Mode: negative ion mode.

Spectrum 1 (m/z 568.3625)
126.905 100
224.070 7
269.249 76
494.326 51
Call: Best ion formula, uncertain: C27H55NO9P-.
Annotated peaks: 224.070: C7H15NO5P-; 269.249: C17H33O2-; 494.326: C24H49NO7P- (loss of C3H6O2)

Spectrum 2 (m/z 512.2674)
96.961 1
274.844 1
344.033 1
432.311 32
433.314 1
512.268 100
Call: Likely Sulfoglycolithocholic acid, CC(CCC(=O)NCC(=O)O)C1CCC2C3CCC4CC(OS(=O)(=O)O)CCC4(C)C3CCC12C (C26H43NO7S, [M-H]-).
Structure candidates for C26H43NO7S [M-H]-, most likely first: Sulfoglycolithocholic acid, CC(CCC(=O)NCC(=O)O)C1CCC2C3CCC4CC(OS(=O)(=O)O)CCC4(C)C3CCC12C, p=0.90; none of these, p=0.10
Annotated peaks: 432.311: C26H42NO4- (loss of SO3); 512.268: precursor

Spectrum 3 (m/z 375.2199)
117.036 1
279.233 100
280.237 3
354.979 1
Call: Best ion formula, uncertain: C19H35O5S-.
Annotated peaks: 279.233: C18H31O2- (loss of CH4O3S)

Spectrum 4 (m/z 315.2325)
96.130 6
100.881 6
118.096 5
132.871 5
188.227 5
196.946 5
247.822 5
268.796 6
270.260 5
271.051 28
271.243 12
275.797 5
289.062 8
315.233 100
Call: Best ion formula, uncertain: C21H31O2-.

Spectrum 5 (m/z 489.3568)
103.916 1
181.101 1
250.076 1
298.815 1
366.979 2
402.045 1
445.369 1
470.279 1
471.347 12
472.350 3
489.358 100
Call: Likely formula C30H50O5 ([M-H]-, ion C30H49O5-).
Annotated peaks: 445.369: C29H49O3- (loss of CO2); 471.347: C30H47O4- (loss of H2O); 489.358: precursor

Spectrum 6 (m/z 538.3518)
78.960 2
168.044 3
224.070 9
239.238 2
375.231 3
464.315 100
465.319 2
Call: Tentative formulas, best first: C26H53NO8P- (score 0.83, explains 93%). Assuming C26H53NO8P-: fragments: 464.315 C23H47NO6P-, 224.070 C7H15NO5P-.

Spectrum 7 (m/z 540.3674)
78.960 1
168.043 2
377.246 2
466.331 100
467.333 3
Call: Tentatively the lipid LPC O-16:0 (C24H52NO6P, [M+CH3COO]-).
Annotated peaks: 466.331: C23H49NO6P- (loss of C3H6O2)

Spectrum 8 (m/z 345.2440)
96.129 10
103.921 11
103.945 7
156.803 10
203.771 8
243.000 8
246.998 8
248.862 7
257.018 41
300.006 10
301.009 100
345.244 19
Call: Best ion formula, uncertain: C22H33O3-. Another ion of the same compound would help confirm this. Much of the strong signal is not assigned to this ion.

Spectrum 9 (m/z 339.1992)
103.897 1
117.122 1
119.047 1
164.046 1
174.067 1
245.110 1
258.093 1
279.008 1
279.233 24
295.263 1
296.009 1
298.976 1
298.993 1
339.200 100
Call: Tentative formulas, best first: C19H31O3S- (score 0.09, explains 32%).

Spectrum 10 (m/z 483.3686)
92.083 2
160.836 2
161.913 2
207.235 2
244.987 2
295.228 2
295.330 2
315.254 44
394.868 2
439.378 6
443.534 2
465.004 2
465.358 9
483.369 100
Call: Best ion formula, uncertain: C28H51O6-.
Annotated peaks: 295.228: C18H31O3- (loss of C10H20O3); 315.254: C18H35O4- (loss of C10H16O2); 439.378: C27H51O4- (loss of CO2); 465.358: C28H49O5- (loss of H2O); 483.369: precursor

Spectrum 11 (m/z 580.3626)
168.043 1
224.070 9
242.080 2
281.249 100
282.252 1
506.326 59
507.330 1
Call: Tentatively the lipid LPC 18:1 (C26H52NO7P, [M+CH3COO]-).
Annotated peaks: 224.070: C7H15NO5P-; 281.249: C18H33O2-; 506.326: C25H49NO7P- (loss of C3H6O2)

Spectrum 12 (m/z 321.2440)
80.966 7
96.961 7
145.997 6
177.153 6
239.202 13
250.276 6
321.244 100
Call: Best ion formula, uncertain: C20H33O3-.

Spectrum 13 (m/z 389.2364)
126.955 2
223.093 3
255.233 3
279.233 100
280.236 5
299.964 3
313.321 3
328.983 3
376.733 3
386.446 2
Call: Best ion formula, uncertain: C20H37O5S-.
Annotated peaks: 279.233: C18H31O2- (loss of C2H6O3S)

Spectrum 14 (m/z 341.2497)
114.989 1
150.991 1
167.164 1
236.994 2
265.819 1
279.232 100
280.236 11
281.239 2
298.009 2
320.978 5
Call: Tentative formulas, best first: C23H33O2- (score 0.25, explains 42%).

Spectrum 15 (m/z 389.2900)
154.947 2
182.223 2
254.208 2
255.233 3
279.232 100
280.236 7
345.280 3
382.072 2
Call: Best ion formula, uncertain: C21H41O6-.
Annotated peaks: 279.232: C18H31O2- (loss of C3H10O4)
